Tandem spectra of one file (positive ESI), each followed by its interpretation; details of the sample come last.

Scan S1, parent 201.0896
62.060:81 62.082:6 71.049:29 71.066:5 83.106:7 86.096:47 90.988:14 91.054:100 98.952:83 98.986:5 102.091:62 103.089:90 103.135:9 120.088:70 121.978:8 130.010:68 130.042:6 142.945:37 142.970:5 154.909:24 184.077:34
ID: By mass alone: 91.054 C7H7+, 86.096 C5H12N+, 62.060 C2H8NO+. Eluted at 12.4 min.

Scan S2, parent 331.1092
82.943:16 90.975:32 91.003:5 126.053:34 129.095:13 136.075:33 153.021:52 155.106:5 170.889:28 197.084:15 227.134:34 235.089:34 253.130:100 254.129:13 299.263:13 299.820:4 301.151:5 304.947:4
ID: [M+Na]+ of C15H20N2O3S; best candidate, uncertain: benzylpenilloic acid, CC1(C)SC(CNC(=O)Cc2ccccc2)NC1C(=O)O. Another ion of the same compound would help confirm this. Confidence 0.53. Eluted at 12.3 min.
Annotated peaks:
126.053 C4H9NNaO2+
136.075 C8H10NO+
155.106 C9H15O2+
253.130 C14H18N2NaO+ (CH2O2S lost)

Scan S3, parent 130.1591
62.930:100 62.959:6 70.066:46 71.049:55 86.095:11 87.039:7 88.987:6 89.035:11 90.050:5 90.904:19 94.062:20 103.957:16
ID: Ion formula probably C8H20N+. Some main peaks are unassigned, so the spectrum may be mixed. Eluted at 12.2 min.

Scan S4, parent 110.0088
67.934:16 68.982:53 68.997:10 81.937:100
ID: Reads as inorganic or metal-containing ion. A better scan would help confirm this. Confidence 0.73. Eluted at 12.5 min.

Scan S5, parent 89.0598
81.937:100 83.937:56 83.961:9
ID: Ion formula probably C4H9O2+. Some main peaks are unassigned, so the spectrum may be mixed. Eluted at 12.4 min.

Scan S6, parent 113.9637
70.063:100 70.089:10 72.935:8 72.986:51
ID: Reads as inorganic or metal-containing ion. A better scan would help confirm this. Confidence 0.73. Eluted at 12.4 min.

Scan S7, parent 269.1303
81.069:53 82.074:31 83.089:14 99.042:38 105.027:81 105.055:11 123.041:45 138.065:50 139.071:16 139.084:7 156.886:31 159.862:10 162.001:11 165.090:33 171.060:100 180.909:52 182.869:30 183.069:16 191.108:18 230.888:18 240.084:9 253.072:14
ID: By mass alone: 81.069 C6H9+. Eluted at 12.5 min.

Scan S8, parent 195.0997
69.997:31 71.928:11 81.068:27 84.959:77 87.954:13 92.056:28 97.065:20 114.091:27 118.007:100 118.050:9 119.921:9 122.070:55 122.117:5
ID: By mass alone: 122.070 C6H8N3+, 114.091 C6H12NO+, 97.065 C6H9O+. Eluted at 12.4 min.

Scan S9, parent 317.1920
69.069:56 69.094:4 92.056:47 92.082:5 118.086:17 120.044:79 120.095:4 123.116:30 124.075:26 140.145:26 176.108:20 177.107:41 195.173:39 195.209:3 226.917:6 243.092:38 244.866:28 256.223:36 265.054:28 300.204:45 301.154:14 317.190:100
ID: By mass alone: 123.116 C9H15+. Eluted at 12.4 min.

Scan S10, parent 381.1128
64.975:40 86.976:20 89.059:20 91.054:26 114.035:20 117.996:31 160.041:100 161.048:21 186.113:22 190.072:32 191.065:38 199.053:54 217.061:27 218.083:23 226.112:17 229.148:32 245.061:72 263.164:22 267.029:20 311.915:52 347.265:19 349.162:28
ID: Ion formula probably C17H21N2O6S+. A better scan would help confirm this. Eluted at 12.4 min.

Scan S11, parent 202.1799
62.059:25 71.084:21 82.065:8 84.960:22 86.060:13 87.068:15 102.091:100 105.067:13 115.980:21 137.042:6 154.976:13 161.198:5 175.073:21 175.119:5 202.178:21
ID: Likely 4-Hydroxy-1-(2-hydroxyethyl)-2,2,6,6-tetramethylpiperidine, CC1(C)CC(O)CC(C)(C)N1CCO (C11H23NO2, [M+H]+). Eluted at 12.3 min.

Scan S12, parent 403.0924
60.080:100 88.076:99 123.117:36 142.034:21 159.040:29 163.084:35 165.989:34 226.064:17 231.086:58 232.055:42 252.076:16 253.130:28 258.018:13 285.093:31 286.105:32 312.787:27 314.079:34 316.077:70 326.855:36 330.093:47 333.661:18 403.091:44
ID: Ion formula probably C17H20N2NaO6S+. Another ion of the same compound would help confirm this. Confidence 0.62. Eluted at 12.3 min.
Annotated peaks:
88.076 C4H10NO+
123.117 C9H15+
142.034 C2H8NO6+
159.040 C5H7N2O4+
163.084 C7H12N2NaO+
231.086 C10H15O6+
232.055 C13H12O2S+•
253.130 C14H18N2NaO+
258.018 C11H9NNaO3S+
285.093 C15H18NaO2S+
286.105 C14H17NNaO4+
316.077 C14H15NNaO6+ (C3H5NS lost)
403.091 precursor

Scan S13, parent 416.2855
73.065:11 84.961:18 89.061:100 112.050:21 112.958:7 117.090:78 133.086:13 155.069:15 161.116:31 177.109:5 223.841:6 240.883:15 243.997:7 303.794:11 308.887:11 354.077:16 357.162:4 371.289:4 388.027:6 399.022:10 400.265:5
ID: Ion formula probably C18H42NO9+. Eluted at 12.3 min.

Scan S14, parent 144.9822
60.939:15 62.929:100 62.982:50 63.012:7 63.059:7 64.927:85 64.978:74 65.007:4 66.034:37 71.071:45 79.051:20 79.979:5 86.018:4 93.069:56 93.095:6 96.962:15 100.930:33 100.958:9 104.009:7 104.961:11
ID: Reads as inorganic or metal-containing ion. A better scan would help confirm this. Confidence 0.71. Eluted at 12.3 min.

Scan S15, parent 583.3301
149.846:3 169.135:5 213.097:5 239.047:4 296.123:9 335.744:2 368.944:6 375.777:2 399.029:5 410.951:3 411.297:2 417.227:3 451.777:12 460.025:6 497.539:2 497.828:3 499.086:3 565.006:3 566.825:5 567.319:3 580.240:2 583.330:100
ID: Ion formula probably C25H52NaO13+. Another ion of the same compound would help confirm this. Eluted at 12.3 min.

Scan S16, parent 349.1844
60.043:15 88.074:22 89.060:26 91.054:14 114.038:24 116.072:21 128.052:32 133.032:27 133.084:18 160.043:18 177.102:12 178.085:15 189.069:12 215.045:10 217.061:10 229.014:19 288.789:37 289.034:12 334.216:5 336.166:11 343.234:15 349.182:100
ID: By mass alone: 91.054 C7H7+, 89.060 C4H9O2+. Eluted at 12.3 min.

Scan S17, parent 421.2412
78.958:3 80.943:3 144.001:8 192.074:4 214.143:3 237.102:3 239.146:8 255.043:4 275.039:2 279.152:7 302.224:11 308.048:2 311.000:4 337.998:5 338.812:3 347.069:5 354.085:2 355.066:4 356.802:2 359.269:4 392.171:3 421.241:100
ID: Ion formula probably C18H38NaO9+. Another ion of the same compound would help confirm this. Eluted at 12.3 min.

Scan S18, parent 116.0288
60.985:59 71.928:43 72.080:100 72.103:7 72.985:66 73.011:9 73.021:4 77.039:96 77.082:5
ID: Not annotated. Eluted at 12.4 min.

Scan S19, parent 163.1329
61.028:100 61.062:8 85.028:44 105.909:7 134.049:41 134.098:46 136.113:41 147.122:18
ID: Likely formula C8H18O3 ([M+H]+, ion C8H19O3+). Some main peaks are unassigned, so the spectrum may be mixed. Eluted at 12.3 min.

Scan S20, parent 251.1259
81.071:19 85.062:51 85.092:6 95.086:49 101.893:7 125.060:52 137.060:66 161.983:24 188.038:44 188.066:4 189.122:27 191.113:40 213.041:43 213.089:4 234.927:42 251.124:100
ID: Ion formula probably C12H20NaO4+. A better scan would help confirm this. Eluted at 12.3 min.

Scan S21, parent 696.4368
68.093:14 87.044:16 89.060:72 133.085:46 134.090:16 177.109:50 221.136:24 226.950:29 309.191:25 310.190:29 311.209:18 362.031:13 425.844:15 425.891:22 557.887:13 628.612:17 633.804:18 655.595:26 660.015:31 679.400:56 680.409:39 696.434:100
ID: Ion formula probably C30H66NO16+. Eluted at 12.4 min.

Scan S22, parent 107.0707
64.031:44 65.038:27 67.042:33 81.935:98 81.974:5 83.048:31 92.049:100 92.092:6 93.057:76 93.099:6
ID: Ion formula probably C4H11O3+. A better scan would help confirm this. Some main peaks are unassigned, so the spectrum may be mixed. Eluted at 12.4 min.

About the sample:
Species: Homo sapiens
Instrument: 6540 Q-TOF LC/MS
Sample: treatment: unstimulated control; material: MAIT cells (CD161+ TCR Va7.2+), intracellular extract; time: 16 h
Title: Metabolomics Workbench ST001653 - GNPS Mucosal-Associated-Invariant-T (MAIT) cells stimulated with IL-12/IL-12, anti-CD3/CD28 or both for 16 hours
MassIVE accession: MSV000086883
